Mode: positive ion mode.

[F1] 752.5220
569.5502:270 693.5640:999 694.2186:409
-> Composition C40H76NNaO8P+; not identified further. A better scan would help confirm this. Much of the strong signal is not assigned to this ion. tR 16.7 min.

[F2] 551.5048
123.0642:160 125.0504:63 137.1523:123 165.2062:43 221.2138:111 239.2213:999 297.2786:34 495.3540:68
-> Ion formula probably C35H67O4+. A better scan would help confirm this. Much of the strong signal is not assigned to this ion. tR 16.7 min.

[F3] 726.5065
146.9823:999[C2H5NaO4P+] 184.0742:30 285.2430:23 413.2070:22 439.2238:35 521.4584:415[C33H61O4+] 543.4402:672[C33H60NaO4+] 667.4330:234[C35H65NaO8P+ (C3H9N lost)] 726.5064:97[C38H74NNaO8P+ (precursor)]
-> Ion C38H74NNaO8P+, likely [M+Na]+ of C38H74NO8P; structure open. Likely class: Glycerophospholipids. tR 16.8 min.

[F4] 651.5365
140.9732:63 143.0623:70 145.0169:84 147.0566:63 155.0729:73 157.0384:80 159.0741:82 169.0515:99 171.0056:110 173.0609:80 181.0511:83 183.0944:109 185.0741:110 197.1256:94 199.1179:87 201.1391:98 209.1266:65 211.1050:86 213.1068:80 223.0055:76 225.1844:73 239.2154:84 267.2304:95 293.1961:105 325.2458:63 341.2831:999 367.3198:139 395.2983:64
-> Ion formula probably C43H71O4+. A better scan would help confirm this. tR 16.8 min.

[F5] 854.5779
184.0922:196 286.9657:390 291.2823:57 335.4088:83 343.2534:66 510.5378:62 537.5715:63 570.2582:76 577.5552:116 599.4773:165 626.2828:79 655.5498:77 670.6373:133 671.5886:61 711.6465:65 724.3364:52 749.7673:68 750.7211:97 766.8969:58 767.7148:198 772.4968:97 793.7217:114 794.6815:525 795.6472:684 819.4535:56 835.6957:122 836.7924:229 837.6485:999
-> Ion formula probably C43H85NO13P+. A better scan would help confirm this. Much of the strong signal is not assigned to this ion. tR 16.9 min.

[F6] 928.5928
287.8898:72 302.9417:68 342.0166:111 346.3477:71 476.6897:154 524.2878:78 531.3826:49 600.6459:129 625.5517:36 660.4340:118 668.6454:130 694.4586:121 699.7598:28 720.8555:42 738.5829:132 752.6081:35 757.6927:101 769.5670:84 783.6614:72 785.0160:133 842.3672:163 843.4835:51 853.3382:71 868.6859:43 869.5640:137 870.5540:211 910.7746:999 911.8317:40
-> Ion formula probably C49H87NO13P+. A better scan would help confirm this. tR 16.9 min.

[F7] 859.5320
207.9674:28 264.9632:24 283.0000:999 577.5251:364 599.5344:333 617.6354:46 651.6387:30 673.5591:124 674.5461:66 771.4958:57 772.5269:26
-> Ion formula probably C43H81NaO13P+. A better scan would help confirm this. tR 17.0 min.

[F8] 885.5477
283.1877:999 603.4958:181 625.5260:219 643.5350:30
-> Ion formula probably C45H83NaO13P+. A better scan would help confirm this. tR 17.1 min.

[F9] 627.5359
91.0544:207[C7H7+] 93.0700:163[C7H9+] 95.0857:402[C7H11+] 97.0650:55[C6H9O+] 97.1014:144[C7H13+] 105.0701:180[C8H9+] 107.0858:109[C8H11+] 109.1014:227[C8H13+] 111.1170:72[C8H15+] 117.0701:78[C9H9+] 119.0858:249[C9H11+] 121.1014:106[C9H13+] 123.0808:44[C8H11O+] 123.1171:125[C9H15+] 131.0860:81[C10H11+] 133.1015:175[C10H13+] 135.1172:61[C10H15+] 137.1329:50[C10H17+] 145.1015:64[C11H13+] 147.1172:82[C11H15+] 161.1330:57[C12H17+] 171.1171:51[C13H15+] 203.1799:225[C15H23+] 267.2688:82[C18H35O+] 269.2270:66[C20H29+] 341.3058:999[C21H41O3+] 395.3164:106[C24H43O4+] 627.5361:448[C41H71O4+ (precursor)]
-> Ion formula probably C41H71O4+. tR 17.2 min.

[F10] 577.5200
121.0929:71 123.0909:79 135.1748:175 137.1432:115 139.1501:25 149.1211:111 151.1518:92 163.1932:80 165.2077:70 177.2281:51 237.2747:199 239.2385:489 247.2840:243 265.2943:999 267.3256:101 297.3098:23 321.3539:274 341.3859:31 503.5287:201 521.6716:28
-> Ion formula probably C37H69O4+. Much of the strong signal is not assigned to this ion. tR 17.2 min.

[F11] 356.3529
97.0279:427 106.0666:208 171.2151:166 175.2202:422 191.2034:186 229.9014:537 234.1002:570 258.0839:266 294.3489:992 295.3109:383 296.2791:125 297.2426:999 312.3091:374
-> Ion formula probably C22H46NO2+. Much of the strong signal is not assigned to this ion. tR 17.5 min.

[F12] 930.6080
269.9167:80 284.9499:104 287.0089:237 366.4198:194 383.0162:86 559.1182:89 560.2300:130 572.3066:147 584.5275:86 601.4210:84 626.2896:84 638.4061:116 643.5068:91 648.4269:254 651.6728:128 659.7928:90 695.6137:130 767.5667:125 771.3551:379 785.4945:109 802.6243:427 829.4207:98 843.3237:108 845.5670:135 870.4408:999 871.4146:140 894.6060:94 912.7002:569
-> Ion formula probably C49H89NO13P+. A better scan would help confirm this. tR 17.5 min.

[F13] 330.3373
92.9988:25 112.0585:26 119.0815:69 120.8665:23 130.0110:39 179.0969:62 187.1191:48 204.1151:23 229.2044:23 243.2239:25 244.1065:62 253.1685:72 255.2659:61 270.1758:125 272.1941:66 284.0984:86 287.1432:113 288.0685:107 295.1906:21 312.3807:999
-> Ion formula probably C20H44NO2+. Much of the strong signal is not assigned to this ion. tR 17.5 min.

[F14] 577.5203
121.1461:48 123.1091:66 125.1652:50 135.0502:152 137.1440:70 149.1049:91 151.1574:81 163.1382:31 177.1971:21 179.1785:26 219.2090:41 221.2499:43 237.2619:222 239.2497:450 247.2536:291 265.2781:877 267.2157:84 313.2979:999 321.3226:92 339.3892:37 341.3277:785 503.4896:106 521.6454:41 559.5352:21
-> Composition C37H69O4+; not identified further. A better scan would help confirm this. Much of the strong signal is not assigned to this ion. tR 17.6 min.

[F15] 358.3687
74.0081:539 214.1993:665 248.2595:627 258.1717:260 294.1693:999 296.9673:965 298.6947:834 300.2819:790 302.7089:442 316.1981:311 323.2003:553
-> Ion formula probably C22H48NO2+. Much of the strong signal is not assigned to this ion. tR 17.7 min.

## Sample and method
Source: Homo sapiens
Instrument: LTQ Orbitrap Velos
This injection: material: cells; strain: HEK293T; treatment: viral protein ORF3a plasmid; time: 48 h
Title: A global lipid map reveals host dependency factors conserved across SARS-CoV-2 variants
